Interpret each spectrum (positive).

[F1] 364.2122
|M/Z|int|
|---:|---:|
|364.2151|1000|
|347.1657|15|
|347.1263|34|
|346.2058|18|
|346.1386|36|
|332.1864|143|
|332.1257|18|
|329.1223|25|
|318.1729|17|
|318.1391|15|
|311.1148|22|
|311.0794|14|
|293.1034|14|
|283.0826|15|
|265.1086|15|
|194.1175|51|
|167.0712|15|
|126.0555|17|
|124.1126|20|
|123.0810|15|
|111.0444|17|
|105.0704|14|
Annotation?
Neutral losses: CH4O to 332.1864. Small ions: 126.0555 C6H8NO2+, 124.1126 C8H14N+, 123.0810 C8H11O+, 111.0444 C6H7O2+, 105.0704 C8H9+. Tentative formulas, best first: C20H30NO5+ (score 0.31, explains 37%). RT 218 s.

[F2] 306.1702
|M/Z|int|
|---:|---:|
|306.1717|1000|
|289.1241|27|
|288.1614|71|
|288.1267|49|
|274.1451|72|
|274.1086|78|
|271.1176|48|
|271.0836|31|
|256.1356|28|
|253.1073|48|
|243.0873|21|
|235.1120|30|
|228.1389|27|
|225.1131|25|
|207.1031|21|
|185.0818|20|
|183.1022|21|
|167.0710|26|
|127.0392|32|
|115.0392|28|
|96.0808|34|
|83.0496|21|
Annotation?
Ion formula probably C17H24NO4+. RT 220 s.

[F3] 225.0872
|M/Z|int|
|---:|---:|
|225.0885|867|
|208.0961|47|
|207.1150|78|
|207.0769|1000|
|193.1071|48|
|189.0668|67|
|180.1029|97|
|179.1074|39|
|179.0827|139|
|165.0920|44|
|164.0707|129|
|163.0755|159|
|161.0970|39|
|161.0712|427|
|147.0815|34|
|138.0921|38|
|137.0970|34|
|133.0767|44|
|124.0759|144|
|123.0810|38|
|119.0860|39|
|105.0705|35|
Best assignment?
Likely formula C10H12N2O4 ([M+H]+, ion C10H13N2O4+). Confidence 0.75. RT 222 s.
Peak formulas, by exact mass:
  m/z 124.0759 C7H10NO+ (C3H3NO3 lost)
  m/z 133.0767 C8H9N2+ (C2H4O4 lost)
  m/z 161.0712 C9H9N2O+ (CH2O2 + H2O lost)
  m/z 164.0707 C9H10NO2+ (CH3NO2 lost)
  m/z 189.0668 C10H9N2O2+ (2 H2O lost)
  m/z 207.0769 C10H11N2O3+ (H2O lost)
  m/z 225.0885 C10H13N2O4+ precursor

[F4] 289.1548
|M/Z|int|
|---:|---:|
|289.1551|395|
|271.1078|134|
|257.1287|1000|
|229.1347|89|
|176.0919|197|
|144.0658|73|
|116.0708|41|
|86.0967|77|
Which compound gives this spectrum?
Tentatively COC(=O)c1ccc(C)cc1C1=NC(C)(C(C)C)C(=O)N1 (C16H20N2O3, [M+H]+). Confidence 0.60. RT 224 s.
Possible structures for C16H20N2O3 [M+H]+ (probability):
  COC(=O)c1ccc(C)cc1C1=NC(C)(C(C)C)C(=O)N1 (0.60)
  Imazamethabenz methyl (meta), COC(=O)c1cc(C)ccc1C1=NC(C)(C(C)C)C(=O)N1 (0.16)
  Rollipyrrole, C=CC1=C(C)C(=O)NC1(C=C1NC(=O)C(CC)=C1C)OC (0.06)
  CCC1=C(C)C(=O)NC1=Cc1[nH]c(C)c(C(=O)OC)c1C (0.04)
  not listed (0.14)
Peak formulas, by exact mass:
  m/z 86.0967 C5H12N+
  m/z 116.0708 C5H10NO2+ (C11H11NO lost)
  m/z 144.0658 C6H10NO3+ (C10H11N lost)
  m/z 229.1347 C14H17N2O+ (C2H4O2 lost)
  m/z 257.1287 C15H17N2O2+ (CH4O lost)
  m/z 289.1551 C16H21N2O3+ precursor

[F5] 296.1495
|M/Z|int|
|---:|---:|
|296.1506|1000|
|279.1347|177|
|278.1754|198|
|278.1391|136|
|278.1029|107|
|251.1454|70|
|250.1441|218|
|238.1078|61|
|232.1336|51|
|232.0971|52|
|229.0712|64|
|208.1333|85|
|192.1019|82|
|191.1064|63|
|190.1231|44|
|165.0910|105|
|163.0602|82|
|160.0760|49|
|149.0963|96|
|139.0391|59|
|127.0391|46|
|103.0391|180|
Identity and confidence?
Likely formula C15H21NO5 ([M+H]+, ion C15H22NO5+). Confidence 0.89. RT 226 s.
Peak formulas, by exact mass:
  m/z 103.0391 C4H7O3+ (C11H15NO2 lost)
  m/z 127.0391 C6H7O3+ (C9H15NO2 lost)
  m/z 139.0391 C7H7O3+ (C8H15NO2 lost)
  m/z 149.0963 C10H13O+ (C5H9NO4 lost)
  m/z 160.0760 C10H10NO+ (C5H12O4 lost)
  m/z 163.0602 C6H11O5+ (C9H11N lost)
  m/z 165.0910 C10H13O2+ (C5H9NO3 lost)
  m/z 190.1231 C12H16NO+ (C3H6O4 lost)
  m/z 191.1064 C12H15O2+ (C3H7NO3 lost)
  m/z 192.1019 C11H14NO2+ (C4H8O3 lost)
  m/z 208.1333 C12H18NO2+ (C3H4O3 lost)
  m/z 232.0971 C13H14NO3+ (C2H8O2 lost)
  m/z 232.1336 C14H18NO2+ (CH2O2 + H2O lost)
  m/z 238.1078 C12H16NO4+ (C3H6O lost)
  m/z 250.1441 C14H20NO3+ (CH2O2 lost)
  m/z 278.1391 C15H20NO4+ (H2O lost)
  m/z 296.1506 C15H22NO5+ precursor

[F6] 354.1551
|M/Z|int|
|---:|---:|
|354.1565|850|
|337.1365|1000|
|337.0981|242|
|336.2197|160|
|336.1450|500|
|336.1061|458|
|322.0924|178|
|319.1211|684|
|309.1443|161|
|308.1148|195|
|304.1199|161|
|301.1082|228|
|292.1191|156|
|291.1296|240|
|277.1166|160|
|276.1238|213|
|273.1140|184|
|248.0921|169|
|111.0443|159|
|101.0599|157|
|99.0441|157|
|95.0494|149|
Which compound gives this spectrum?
Ion formula probably C17H24NO7+. RT 228 s.

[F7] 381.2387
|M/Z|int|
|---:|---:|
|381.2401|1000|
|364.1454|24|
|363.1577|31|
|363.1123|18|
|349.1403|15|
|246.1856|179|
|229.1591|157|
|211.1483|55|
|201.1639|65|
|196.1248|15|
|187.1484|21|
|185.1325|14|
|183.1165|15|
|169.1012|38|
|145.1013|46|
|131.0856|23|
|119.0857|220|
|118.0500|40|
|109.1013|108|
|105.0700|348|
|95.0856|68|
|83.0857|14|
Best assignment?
Ion formula probably C20H33N2O5+. This ion alone may not settle the call. Confidence 0.55. RT 228 s.
Peak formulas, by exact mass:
  m/z 95.0856 C7H11+
  m/z 105.0700 C8H9+
  m/z 109.1013 C8H13+
  m/z 118.0500 C4H8NO3+
  m/z 119.0857 C9H11+
  m/z 131.0856 C10H11+
  m/z 145.1013 C11H13+
  m/z 169.1012 C13H13+
  m/z 183.1165 C14H15+ (C6H18N2O5 lost)
  m/z 185.1325 C14H17+ (C6H16N2O5 lost)
  m/z 187.1484 C14H19+ (C6H14N2O5 lost)
  m/z 201.1639 C15H21+ (C5H12N2O5 lost)
  m/z 229.1591 C16H21O+ (C4H12N2O4 lost)
  m/z 246.1856 C16H24NO+ (C4H9NO4 lost)
  m/z 381.2401 C20H33N2O5+ precursor

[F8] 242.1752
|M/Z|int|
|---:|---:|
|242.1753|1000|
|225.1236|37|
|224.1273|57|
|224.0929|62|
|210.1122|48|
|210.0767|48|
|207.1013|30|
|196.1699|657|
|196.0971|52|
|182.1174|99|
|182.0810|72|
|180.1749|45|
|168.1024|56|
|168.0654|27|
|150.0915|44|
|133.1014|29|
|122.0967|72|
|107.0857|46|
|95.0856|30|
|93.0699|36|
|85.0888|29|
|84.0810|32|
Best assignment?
Likely formula C13H23NO3 ([M+H]+, ion C13H24NO3+). Confidence 0.82. RT 229 s.
Peak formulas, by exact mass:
  m/z 84.0810 C5H10N+ (C8H14O3 lost)
  m/z 93.0699 C7H9+ (C6H15NO3 lost)
  m/z 95.0856 C7H11+ (C6H13NO3 lost)
  m/z 107.0857 C8H11+ (C5H13NO3 lost)
  m/z 122.0967 C8H12N+ (C5H12O3 lost)
  m/z 133.1014 C10H13+ (C3H11NO3 lost)
  m/z 168.1024 C9H14NO2+ (C4H10O lost)
  m/z 180.1749 C12H22N+ (CH2O3 lost)
  m/z 182.1174 C10H16NO2+ (C3H8O lost)
  m/z 196.1699 C12H22NO+ (CH2O2 lost)
  m/z 242.1753 C13H24NO3+ precursor

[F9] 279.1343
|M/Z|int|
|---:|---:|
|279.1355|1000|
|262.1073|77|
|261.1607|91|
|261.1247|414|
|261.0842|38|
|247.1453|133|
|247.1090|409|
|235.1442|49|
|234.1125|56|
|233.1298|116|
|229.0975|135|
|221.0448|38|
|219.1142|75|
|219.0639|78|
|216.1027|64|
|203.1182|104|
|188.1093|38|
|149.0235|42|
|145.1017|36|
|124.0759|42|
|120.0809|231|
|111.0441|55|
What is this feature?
Ion formula C14H19N2O4+; adduct and structure open. RT 230 s.

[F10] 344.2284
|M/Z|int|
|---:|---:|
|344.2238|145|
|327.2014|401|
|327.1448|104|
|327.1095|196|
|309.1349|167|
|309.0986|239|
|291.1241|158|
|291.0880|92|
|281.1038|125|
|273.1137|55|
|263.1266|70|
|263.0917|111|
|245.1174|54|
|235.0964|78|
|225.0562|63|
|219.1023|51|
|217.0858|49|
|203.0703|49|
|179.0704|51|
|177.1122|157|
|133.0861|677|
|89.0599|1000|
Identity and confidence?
[M+NH4]+ of C14H30O8; probably heptaethylene glycol, OCCOCCOCCOCCOCCOCCOCCO or a near isomer. Confidence 0.89. RT 232 s.
Possible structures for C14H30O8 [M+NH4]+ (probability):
  heptaethylene glycol, OCCOCCOCCOCCOCCOCCOCCO (0.14)
  not listed (0.86)
Peak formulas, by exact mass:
  m/z 89.0599 C4H9O2+
  m/z 133.0861 C6H13O3+
  m/z 177.1122 C8H17O4+ (C6H17NO4 lost)
  m/z 179.0704 C10H11O3+ (C4H23NO5 lost)
  m/z 327.2014 C14H31O8+ (NH3 lost)

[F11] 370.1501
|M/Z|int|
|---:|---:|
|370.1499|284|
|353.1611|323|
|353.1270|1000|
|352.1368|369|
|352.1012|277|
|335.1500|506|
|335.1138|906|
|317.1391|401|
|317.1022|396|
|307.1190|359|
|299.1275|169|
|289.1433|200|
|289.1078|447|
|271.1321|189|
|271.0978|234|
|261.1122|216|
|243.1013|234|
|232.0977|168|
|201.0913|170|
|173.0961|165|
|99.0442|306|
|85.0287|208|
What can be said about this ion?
Ion formula C17H24NO8+; adduct and structure open. Confidence 1.00. RT 238 s.
Peak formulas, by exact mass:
  m/z 85.0287 C4H5O2+
  m/z 99.0442 C5H7O2+
  m/z 173.0961 C12H13O+ (C5H11NO7 lost)
  m/z 201.0913 C13H13O2+ (C4H11NO6 lost)
  m/z 232.0977 C13H14NO3+ (C4H10O5 lost)
  m/z 243.1013 C15H15O3+ (C2H9NO5 lost)
  m/z 261.1122 C15H17O4+ (C2H7NO4 lost)
  m/z 289.1078 C16H17O5+ (CH7NO3 lost)
  m/z 317.1022 C17H17O6+ (2 H2O + NH3 lost)
  m/z 335.1138 C17H19O7+ (H2O + NH3 lost)
  m/z 370.1499 C17H24NO8+ precursor

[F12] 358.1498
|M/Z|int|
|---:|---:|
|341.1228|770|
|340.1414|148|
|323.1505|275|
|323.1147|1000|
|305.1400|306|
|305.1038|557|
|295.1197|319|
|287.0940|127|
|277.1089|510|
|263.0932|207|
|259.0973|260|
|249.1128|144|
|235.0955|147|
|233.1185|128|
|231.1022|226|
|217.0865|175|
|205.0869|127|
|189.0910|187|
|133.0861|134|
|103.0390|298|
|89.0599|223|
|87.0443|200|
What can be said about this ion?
Likely formula C16H20O8 ([M+NH4]+, ion C16H24NO8+). RT 239 s.

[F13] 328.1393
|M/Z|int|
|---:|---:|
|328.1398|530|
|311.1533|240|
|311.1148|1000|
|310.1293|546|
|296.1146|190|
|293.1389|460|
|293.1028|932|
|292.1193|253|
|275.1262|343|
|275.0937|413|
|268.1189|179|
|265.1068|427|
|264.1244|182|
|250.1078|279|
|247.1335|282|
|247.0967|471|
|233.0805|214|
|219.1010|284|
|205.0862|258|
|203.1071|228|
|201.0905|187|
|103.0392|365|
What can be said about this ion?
Ion formula C15H22NO7+; adduct and structure open. Confidence 1.00. RT 241 s.
Peak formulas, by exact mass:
  m/z 103.0392 C4H7O3+
  m/z 201.0905 C13H13O2+ (C2H9NO5 lost)
  m/z 203.1071 C13H15O2+ (C2H7NO5 lost)
  m/z 205.0862 C12H13O3+ (C3H9NO4 lost)
  m/z 219.1010 C13H15O3+ (C2H7NO4 lost)
  m/z 233.0805 C13H13O4+ (C2H9NO3 lost)
  m/z 247.0967 C14H15O4+ (CH7NO3 lost)
  m/z 250.1078 C13H16NO4+ (C2H6O3 lost)
  m/z 265.1068 C14H17O5+ (CH5NO2 lost)
  m/z 268.1189 C13H18NO5+ (C2H4O2 lost)
  m/z 293.1028 C15H17O6+ (H2O + NH3 lost)
  m/z 310.1293 C15H20NO6+ (H2O lost)
  m/z 328.1398 C15H22NO7+ precursor

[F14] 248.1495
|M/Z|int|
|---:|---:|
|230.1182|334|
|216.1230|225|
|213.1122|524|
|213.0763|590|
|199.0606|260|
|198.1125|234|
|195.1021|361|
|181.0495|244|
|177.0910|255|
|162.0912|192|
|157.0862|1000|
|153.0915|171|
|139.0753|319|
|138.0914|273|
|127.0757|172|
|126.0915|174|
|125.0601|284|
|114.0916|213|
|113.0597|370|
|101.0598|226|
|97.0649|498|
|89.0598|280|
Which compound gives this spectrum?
Ion formula probably C11H22NO5+. Confidence 0.84. RT 246 s.
Peak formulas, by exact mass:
  m/z 89.0598 C4H9O2+ (C7H13NO3 lost)
  m/z 97.0649 C6H9O+ (C5H13NO4 lost)
  m/z 101.0598 C5H9O2+ (C6H13NO3 lost)
  m/z 113.0597 C6H9O2+ (C5H13NO3 lost)
  m/z 125.0601 C7H9O2+ (C4H13NO3 lost)
  m/z 127.0757 C7H11O2+ (C4H11NO3 lost)
  m/z 139.0753 C8H11O2+ (C3H11NO3 lost)
  m/z 153.0915 C9H13O2+ (C2H9NO3 lost)
  m/z 157.0862 C8H13O3+ (C3H9NO2 lost)
  m/z 162.0912 C10H12NO+ (CH10O4 lost)
  m/z 177.0910 C11H13O2+ (H9NO3 lost)
  m/z 195.1021 C11H15O3+ (2 H2O + NH3 lost)
  m/z 198.1125 C10H16NO3+ (CH6O2 lost)
  m/z 213.1122 C11H17O4+ (H2O + NH3 lost)
  m/z 216.1230 C10H18NO4+ (CH4O lost)

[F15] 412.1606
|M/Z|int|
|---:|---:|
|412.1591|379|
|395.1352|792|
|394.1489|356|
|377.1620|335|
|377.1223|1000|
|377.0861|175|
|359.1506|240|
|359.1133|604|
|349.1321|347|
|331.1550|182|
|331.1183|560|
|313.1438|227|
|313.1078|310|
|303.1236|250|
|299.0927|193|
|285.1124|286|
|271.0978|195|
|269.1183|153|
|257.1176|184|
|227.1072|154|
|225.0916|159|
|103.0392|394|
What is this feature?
Ion formula C19H26NO9+; adduct and structure open. Confidence 0.99. RT 246 s.
Peak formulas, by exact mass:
  m/z 103.0392 C4H7O3+
  m/z 225.0916 C15H13O2+ (C4H13NO7 lost)
  m/z 227.1072 C15H15O2+ (C4H11NO7 lost)
  m/z 257.1176 C16H17O3+ (C3H9NO6 lost)
  m/z 269.1183 C17H17O3+ (C2H9NO6 lost)
  m/z 285.1124 C17H17O4+ (C2H9NO5 lost)
  m/z 299.0927 C17H15O5+ (C2H11NO4 lost)
  m/z 303.1236 C17H19O5+ (C2H7NO4 lost)
  m/z 313.1078 C18H17O5+ (CH9NO4 lost)
  m/z 331.1183 C18H19O6+ (CH7NO3 lost)
  m/z 359.1133 C19H19O7+ (2 H2O + NH3 lost)
  m/z 394.1489 C19H24NO8+ (H2O lost)
  m/z 395.1352 C19H23O9+ (NH3 lost)
  m/z 412.1591 C19H26NO9+ precursor

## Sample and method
Instrument: Q Exactive
Preparation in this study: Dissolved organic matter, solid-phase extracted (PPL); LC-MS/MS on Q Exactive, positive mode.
Method: Q Exactive, positive mode, MS2
Material: dissolved organic matter
Data set: DOM Interlab-LCMS Lab1
Tags: DOM, Interlab compariso
MassIVE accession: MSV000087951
